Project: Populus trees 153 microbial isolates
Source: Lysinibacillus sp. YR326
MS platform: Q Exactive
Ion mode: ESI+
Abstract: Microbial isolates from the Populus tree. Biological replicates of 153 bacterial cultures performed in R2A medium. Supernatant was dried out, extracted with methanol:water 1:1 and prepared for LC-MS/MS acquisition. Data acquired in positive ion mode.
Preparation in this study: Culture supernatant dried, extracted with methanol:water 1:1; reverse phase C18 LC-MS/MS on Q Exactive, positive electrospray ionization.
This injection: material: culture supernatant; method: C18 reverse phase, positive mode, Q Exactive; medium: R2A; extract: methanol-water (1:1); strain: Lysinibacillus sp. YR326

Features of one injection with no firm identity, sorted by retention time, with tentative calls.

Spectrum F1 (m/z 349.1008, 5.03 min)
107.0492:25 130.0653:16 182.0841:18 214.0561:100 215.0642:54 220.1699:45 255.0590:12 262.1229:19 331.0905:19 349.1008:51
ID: Fragment formulas: 331.0905 C20H15N2OS+, 262.1229 C18H16NO+, 255.0590 C14H11N2OS+, 215.0642 C12H11N2S+, 130.0653 C9H8N+, 107.0492 C7H7O+. C20H17N2O2S+; most likely C20H16N2O2S as [M+H]+. No structure assigned. (p = 0.82).
Candidates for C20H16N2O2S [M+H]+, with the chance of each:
  0.20 Cn1c(=NC(=O)COc2ccccc2)sc2ccc3ccccc3c21
  0.80 other

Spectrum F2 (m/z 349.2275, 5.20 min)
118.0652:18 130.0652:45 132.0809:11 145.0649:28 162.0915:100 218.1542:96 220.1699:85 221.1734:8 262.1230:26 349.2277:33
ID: Tentative composition C23H29N2O+. (p = 0.57)

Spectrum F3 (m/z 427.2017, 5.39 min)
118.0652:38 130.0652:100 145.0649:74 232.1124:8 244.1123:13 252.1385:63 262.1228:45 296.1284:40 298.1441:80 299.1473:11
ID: Candidate ion formulas, none certain: C27H27N2O3+ (86% of fragment height); C19H31N4O5S+ (100% of fragment height). If right, neutral C27H26N2O3, [M+H]+. Assuming C27H27N2O3+: fragment formulas: 298.1441 C18H20NO3+, 296.1284 C18H18NO3+, 262.1228 C18H16NO+, 252.1385 C17H18NO+, 145.0649 C10H9O+, 130.0652 C9H8N+.

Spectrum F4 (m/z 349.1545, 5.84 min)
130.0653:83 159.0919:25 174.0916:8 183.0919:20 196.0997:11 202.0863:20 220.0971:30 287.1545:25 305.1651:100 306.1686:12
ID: C21H21N2O3+; most likely C21H20N2O3 as [M+H]+. No structure assigned. (p = 0.84)

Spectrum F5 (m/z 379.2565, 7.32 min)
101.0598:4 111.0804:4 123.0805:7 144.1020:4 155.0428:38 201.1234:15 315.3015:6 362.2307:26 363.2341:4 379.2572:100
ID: Peaks explained: 362.2307 C19H33NNaO4+, 201.1234 C9H17N2O3+, 155.0428 C4H8N2NaO3+. Tentative composition C19H36N2NaO4+. (p = 0.57)
